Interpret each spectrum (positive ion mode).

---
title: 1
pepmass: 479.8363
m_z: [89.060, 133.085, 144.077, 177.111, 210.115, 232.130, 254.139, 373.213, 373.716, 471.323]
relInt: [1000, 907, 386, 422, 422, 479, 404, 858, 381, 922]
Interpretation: Low-mass fragments fit 133.085 C6H13O3+, 89.060 C4H9O2+. Observed at 6.9 min.

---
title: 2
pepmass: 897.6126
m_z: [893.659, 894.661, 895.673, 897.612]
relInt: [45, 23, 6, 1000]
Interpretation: Ion formula probably C44H90NaO16+. This ion alone may not settle the call. Observed at 7.0 min.

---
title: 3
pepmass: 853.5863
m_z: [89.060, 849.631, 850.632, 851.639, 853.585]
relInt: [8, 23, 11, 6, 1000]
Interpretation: Ion formula probably C42H86NaO15+. This ion alone may not settle the call. Observed at 7.0 min.

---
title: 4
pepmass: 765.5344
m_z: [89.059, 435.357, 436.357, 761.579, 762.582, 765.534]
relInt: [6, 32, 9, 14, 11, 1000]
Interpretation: Ion formula probably C38H78NaO13+. This ion alone may not settle the call. Observed at 7.0 min.

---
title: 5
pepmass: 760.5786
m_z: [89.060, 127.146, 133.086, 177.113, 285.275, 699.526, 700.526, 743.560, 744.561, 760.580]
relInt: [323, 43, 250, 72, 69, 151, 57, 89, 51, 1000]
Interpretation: Low-mass fragments fit 133.086 C6H13O3+, 89.060 C4H9O2+. Observed at 7.0 min.

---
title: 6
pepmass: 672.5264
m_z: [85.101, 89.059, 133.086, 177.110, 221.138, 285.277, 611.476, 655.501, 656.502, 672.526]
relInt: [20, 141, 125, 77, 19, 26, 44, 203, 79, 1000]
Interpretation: Ion formula probably C34H74NO11+. A better scan would help confirm this. Observed at 7.1 min.

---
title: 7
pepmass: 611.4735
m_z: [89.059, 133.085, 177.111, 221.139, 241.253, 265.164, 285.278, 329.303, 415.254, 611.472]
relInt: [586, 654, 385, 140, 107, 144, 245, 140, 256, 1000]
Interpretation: [M+H]+ of C32H66O10; probably CCCCCCCCCCCCCCOCCOCCOCCOCCOCCOCCOCCOCCOCCO or a near isomer. Class: Organooxygen compounds. (p = 0.72). Observed at 7.1 min.
Peak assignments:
89.059 C4H9O2+
133.085 C6H13O3+
265.164 C12H25O6+
285.278 C18H37O2+
329.303 C20H41O3+
415.254 C18H39O10+
611.472 C32H67O10+ precursor
Possible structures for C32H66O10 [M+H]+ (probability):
CCCCCCCCCCCCCCOCCOCCOCCOCCOCCOCCOCCOCCOCCO (72%)
other (28%)

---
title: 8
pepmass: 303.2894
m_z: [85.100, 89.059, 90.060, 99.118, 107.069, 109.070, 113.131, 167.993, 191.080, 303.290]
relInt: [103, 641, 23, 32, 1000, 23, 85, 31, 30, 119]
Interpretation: Ion formula probably C18H39O3+. A better scan would help confirm this. (p = 0.77). Observed at 7.2 min.
Peak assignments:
107.069 C4H11O3+
113.131 C8H17+
303.290 C18H39O3+ precursor
Possible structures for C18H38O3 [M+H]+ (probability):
2-(2-tetradecoxyethoxy)ethanol, CCCCCCCCCCCCCCOCCOCCO (10%)
2-methoxy-3-tetradecoxypropan-1-ol, CCCCCCCCCCCCCCOCC(CO)OC (6%)
2-(2-tetradecan-4-yloxyethoxy)ethanol, CCCCCCCCCCC(CCC)OCCOCCO (5%)
2-(2-tetradecan-7-yloxyethoxy)ethanol, CCCCCCCC(CCCCCC)OCCOCCO (3%)
2-[2-(8-ethyldodecan-6-yloxy)ethoxy]ethanol, CCCCCC(CC(CC)CCCC)OCCOCCO (3%)
other (73%)
